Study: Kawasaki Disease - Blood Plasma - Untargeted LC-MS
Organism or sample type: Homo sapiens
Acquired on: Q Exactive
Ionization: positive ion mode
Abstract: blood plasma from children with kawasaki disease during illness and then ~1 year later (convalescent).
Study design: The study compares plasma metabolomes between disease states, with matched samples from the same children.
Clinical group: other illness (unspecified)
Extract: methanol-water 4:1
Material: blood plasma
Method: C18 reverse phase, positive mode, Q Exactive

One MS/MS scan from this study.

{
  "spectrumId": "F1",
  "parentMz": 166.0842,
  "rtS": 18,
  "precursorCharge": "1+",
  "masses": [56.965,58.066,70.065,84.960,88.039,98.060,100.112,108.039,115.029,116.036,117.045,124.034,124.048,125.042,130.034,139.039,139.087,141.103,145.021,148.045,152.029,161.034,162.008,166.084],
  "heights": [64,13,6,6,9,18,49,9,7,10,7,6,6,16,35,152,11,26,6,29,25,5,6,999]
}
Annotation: Best ion formula, uncertain: C7H13NNaO2+. Another ion of the same compound would help confirm this.
